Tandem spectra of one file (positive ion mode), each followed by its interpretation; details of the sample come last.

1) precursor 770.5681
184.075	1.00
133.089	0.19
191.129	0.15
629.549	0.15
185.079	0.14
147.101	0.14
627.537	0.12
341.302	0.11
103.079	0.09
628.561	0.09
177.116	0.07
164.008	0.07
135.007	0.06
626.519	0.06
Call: Ion formula probably C43H81NO8P+. Class: Glycerophospholipids. Confidence 0.74. Elutes at 561 s.
Peak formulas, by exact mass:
- 629.549 = C41H73O4+
- 627.537 = C41H71O4+
- 191.129 = C9H19O4+
- 147.101 = C7H15O3+
- 133.089 = C9H11N+•

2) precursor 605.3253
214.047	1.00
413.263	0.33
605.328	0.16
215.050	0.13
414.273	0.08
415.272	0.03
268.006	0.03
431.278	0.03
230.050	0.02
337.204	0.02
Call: Ion formula probably C34H47NNaO7+. The selected precursor is its M+1 isotope peak. Confidence 0.54. Elutes at 382 s.

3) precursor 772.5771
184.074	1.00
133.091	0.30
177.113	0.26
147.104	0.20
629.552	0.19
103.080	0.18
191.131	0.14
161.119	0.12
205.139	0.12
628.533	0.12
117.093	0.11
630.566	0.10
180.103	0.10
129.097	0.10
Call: Ion formula probably C43H83NO8P+. Confidence 0.74. Elutes at 566 s.
Peak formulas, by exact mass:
- 629.552 = C41H73O4+
- 628.533 = C40H70NO4+
- 191.131 = C12H17NO+•
- 184.074 = C5H15NO4P+
- 180.103 = C10H14NO2+
- 161.119 = C8H17O3+
- 147.104 = C10H13N+•

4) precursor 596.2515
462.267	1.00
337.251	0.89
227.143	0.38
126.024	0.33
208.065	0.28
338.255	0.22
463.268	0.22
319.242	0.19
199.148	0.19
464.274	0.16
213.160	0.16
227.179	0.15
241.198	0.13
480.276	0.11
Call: [M+H]+ of C26H45NO10S2; a weak lead is 3-Sulfocholyltaurine, CC(CCC(=O)NCCS(=O)(=O)O)C1CCC2C3C(O)CC4CC(OS(=O)(=O)O)CCC4(C)C3CC(O)C12C or something close to it. Class: Steroids and steroid derivatives. Confidence 0.52. Elutes at 378 s.
Ranked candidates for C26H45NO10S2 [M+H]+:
- 3-Sulfocholyltaurine, CC(CCC(=O)NCCS(=O)(=O)O)C1CCC2C3C(O)CC4CC(OS(=O)(=O)O)CCC4(C)C3CC(O)C12C: 0.40
- CC(CCC(=O)NCCS(=O)(=O)O)C1CCC2C3C(OS(=O)(=O)O)CC4CC(O)CCC4(C)C3CC(O)C12C: 0.13
- CC(CCC(=O)NCCS(=O)(=O)O)C1CCC2C3C(OS(=O)(=O)O)C(O)C4CC(O)CCC4(C)C3CCC12C: 0.06
- none of these: 0.41
Peak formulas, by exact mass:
- 337.251 = C24H33O+
- 319.242 = C24H31+
- 241.198 = C15H29S+
- 227.179 = C17H23+
- 227.143 = C16H19O+
- 208.065 = C7H14NO4S+
- 199.148 = C15H19+

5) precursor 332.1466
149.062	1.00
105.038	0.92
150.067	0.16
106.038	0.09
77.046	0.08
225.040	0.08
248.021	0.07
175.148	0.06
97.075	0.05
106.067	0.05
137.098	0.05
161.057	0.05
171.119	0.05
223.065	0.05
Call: Ion formula probably C18H22NO5+. The call may need more than this one scan. Some main peaks are unassigned, so the spectrum may be mixed. Elutes at 379 s.

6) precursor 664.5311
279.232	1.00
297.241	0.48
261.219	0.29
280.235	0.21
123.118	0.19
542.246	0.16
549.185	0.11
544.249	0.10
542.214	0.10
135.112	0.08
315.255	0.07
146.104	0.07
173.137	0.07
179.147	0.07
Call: Ion formula probably C36H74NO9+. This ion alone may not settle the call. Confidence 0.78. Elutes at 368 s.
Peak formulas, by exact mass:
- 315.255 = C18H35O4+
- 297.241 = C18H33O3+
- 279.232 = C18H31O2+
- 123.118 = C9H15+

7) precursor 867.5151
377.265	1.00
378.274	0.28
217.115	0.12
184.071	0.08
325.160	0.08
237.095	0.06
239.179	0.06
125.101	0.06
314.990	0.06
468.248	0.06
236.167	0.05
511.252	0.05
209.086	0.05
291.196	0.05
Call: Ion formula probably C48H76NaO12+. Confidence 0.65. Elutes at 474 s.
Peak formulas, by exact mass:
- 377.265 = C21H38NaO4+
- 325.160 = C24H21O+

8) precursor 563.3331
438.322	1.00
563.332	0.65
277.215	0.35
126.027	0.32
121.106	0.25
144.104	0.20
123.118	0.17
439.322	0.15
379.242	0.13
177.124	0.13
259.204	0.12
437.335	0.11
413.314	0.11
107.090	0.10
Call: Low-mass fragments fit 123.118 C9H15+. Elutes at 304 s.

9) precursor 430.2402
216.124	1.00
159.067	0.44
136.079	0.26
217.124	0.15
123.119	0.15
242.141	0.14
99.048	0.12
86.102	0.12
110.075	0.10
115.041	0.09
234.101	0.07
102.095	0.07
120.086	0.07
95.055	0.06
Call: Ion formula probably C21H36NO8+. A better scan would help confirm this. Confidence 0.78. Elutes at 225 s.
Peak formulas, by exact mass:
- 242.141 = C12H20NO4+
- 217.124 = C14H17O2+
- 216.124 = C10H18NO4+

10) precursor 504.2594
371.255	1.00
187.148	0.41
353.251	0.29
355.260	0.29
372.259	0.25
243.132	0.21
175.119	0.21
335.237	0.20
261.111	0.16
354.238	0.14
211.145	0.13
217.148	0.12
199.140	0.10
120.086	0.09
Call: Ion formula probably C24H42NO8S+. Elutes at 292 s.

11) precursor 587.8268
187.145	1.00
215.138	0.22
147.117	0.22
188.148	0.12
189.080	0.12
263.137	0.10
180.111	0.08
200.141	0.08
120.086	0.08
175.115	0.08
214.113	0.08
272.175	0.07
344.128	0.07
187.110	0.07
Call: Low-mass fragments fit 147.117 C11H15+. Elutes at 231 s.

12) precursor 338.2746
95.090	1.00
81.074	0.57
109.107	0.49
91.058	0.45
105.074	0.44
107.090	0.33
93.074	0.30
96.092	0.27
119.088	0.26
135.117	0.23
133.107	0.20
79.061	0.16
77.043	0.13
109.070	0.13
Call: Low-mass fragments fit 135.117 C10H15+. Elutes at 466 s.

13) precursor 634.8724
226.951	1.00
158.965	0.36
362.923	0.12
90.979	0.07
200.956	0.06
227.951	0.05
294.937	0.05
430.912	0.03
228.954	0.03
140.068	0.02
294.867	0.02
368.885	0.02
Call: Reads as inorganic or metal-containing ion. Confidence 0.80. Elutes at 797 s.

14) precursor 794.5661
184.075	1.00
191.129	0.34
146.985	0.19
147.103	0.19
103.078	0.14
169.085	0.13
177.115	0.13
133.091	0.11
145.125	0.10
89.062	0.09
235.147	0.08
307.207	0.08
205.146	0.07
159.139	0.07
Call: C45H81NO8P+; most likely C45H80NO8P as [M+H]+. No structure assigned. Class: Glycerophospholipids. Confidence 0.74. Elutes at 556 s.
Peak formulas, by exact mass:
- 307.207 = C22H27O+
- 191.129 = C9H19O4+
- 169.085 = C9H13O3+
- 159.139 = C9H19O2+
- 146.985 = C4H4O4P+

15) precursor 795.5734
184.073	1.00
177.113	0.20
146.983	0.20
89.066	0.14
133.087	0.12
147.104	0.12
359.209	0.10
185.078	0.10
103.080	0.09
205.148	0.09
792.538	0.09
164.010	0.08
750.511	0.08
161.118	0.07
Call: Ion formula probably C45H81NO8P+. Elutes at 553 s.

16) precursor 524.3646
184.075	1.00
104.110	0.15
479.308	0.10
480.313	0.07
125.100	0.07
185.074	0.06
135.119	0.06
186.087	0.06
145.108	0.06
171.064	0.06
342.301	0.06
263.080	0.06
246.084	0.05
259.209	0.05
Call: Ion formula C26H55NO7P+; adduct and structure open. A better scan would help confirm this. Confidence 0.94. Elutes at 429 s.
Peak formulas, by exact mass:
- 480.313 = C23H47NO7P+
- 342.301 = C20H40NO3+

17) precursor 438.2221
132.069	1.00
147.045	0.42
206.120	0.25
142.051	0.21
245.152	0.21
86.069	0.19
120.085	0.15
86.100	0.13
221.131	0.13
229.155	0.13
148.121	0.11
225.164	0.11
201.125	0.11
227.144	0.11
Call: Low-mass fragments fit 142.051 C6H8NO3+. Elutes at 213 s.

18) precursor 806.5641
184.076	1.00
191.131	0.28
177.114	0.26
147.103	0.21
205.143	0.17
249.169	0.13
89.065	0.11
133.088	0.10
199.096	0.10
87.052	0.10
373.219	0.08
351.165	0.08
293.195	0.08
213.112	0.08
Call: C46H81NO8P+; most likely C46H80NO8P as [M+H]+. No structure assigned. Class: Glycerophospholipids. Confidence 0.74. Elutes at 584 s.
Peak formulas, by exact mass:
- 373.219 = C26H29O2+
- 249.169 = C12H25O5+
- 213.112 = C11H17O4+
- 205.143 = C10H21O4+
- 199.096 = C10H15O4+
- 191.131 = C12H17NO+•
- 184.076 = C12H10NO+
- 147.103 = C7H15O3+

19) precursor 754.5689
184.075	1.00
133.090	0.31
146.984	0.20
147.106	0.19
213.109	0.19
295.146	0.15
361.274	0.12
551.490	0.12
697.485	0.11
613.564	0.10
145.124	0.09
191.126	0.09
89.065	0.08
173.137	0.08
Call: C43H81NO7P+; most likely C43H80NO7P as [M+H]+. No structure assigned. Class: Glycerophospholipids. Confidence 0.74. Elutes at 587 s.
Peak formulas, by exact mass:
- 361.274 = C23H37O3+
- 295.146 = C16H24O3P+
- 147.106 = C10H13N+•
- 146.984 = C4H4O4P+
- 133.090 = C9H11N+•

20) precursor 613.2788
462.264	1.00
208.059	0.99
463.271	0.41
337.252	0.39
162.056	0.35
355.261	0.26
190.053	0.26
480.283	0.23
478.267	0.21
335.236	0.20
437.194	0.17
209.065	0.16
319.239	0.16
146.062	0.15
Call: [M+NH4]+ of C26H45NO10S2; a weak lead is 3-Sulfocholyltaurine, CC(CCC(=O)NCCS(=O)(=O)O)C1CCC2C3C(O)CC4CC(OS(=O)(=O)O)CCC4(C)C3CC(O)C12C or something close to it. Class: Steroids and steroid derivatives. A better scan would help confirm this. Confidence 0.51. Elutes at 361 s.
Ranked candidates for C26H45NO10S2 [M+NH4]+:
- 3-Sulfocholyltaurine, CC(CCC(=O)NCCS(=O)(=O)O)C1CCC2C3C(O)CC4CC(OS(=O)(=O)O)CCC4(C)C3CC(O)C12C: 0.22
- CC(CCC(=O)NCCS(=O)(=O)O)C1CCC2C3C(OS(=O)(=O)O)CC4CC(O)CCC4(C)C3CC(O)C12C: 0.11
- none of these: 0.67
Peak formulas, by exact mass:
- 463.271 = C23H43O7S+
- 437.194 = C18H33N2O8S+
- 355.261 = C19H35N2O4+
- 319.239 = C19H31N2O2+
- 208.059 = C10H10NO4+
- 190.053 = C7H12NO3S+
- 162.056 = C9H8NO2+

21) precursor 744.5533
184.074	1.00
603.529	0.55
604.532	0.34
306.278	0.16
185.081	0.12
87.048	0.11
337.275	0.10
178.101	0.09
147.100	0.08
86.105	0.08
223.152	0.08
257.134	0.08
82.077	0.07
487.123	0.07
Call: Ion formula probably C41H79NO8P+. Class: Glycerophospholipids. Confidence 0.77. Elutes at 486 s.
Peak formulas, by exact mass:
- 604.532 = C38H70NO4+
- 337.275 = C21H37O3+
- 306.278 = C20H36NO+
- 257.134 = C20H17+
- 185.081 = C9H13O4+
- 184.074 = C5H15NO4P+

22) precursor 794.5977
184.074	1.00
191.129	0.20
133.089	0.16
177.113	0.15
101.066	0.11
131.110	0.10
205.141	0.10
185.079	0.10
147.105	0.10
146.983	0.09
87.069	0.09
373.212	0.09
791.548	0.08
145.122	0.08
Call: A weak lead: LPC 38:5, C46H84NO7P, [M+H]+. Confidence 0.58. Elutes at 542 s.
Peak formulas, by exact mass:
- 373.212 = C19H34O5P+
- 191.129 = C9H19O4+
- 184.074 = C5H15NO4P+
- 146.983 = C4H4O4P+
- 145.122 = C8H17O2+
- 133.089 = C9H11N+•

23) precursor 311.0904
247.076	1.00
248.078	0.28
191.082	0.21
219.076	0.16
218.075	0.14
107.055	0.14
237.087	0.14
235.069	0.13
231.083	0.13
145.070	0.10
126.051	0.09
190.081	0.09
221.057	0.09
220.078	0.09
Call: Ion formula C18H15O5+; adduct and structure open. A better scan would help confirm this. Some main peaks are unassigned, so the spectrum may be mixed. Elutes at 233 s.

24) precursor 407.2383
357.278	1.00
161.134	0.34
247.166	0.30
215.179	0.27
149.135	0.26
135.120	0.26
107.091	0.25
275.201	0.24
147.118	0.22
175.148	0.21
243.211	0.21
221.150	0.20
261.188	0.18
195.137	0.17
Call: Mass differences fit C5H8O4 to 275.201. Low-mass fragments fit 147.118 C11H15+. Elutes at 370 s.

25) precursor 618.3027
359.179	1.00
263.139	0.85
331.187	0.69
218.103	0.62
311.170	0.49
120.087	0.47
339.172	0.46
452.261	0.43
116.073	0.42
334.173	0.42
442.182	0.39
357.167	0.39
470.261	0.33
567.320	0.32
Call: No annotation. Elutes at 243 s.

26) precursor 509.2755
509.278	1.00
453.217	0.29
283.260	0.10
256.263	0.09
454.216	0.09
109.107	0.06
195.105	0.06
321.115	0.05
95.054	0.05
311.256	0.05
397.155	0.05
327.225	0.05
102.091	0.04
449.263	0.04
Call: Ion formula probably C31H38N2NaO3+. This ion alone may not settle the call. Elutes at 537 s.

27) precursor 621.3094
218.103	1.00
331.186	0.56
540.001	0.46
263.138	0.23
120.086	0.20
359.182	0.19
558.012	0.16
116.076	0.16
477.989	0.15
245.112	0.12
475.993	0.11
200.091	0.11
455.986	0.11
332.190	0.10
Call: C30H45N4O10+; most likely C30H44N4O10 as [M+H]+. No structure assigned. Confidence 0.89. Elutes at 236 s.
Peak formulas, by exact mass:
- 359.182 = C16H27N2O7+
- 331.186 = C15H27N2O6+
- 263.138 = C14H19N2O3+
- 245.112 = C10H17N2O5+
- 218.103 = C9H16NO5+
- 200.091 = C9H14NO4+

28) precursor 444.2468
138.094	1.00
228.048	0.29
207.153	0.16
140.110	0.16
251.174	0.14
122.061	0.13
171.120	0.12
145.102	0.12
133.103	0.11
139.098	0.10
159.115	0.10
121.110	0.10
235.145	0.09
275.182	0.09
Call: Low-mass fragments fit 145.102 C11H13+, 122.061 C7H8NO+. Elutes at 311 s.

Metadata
Sample origin: Mus musculus
Mass spectrometer: maXis 4G
Extract: methanol-water (7:3)
Material: feces
Treatment: taurocholic acid gavage
Data set: Bile acids gavage experiment
Accession: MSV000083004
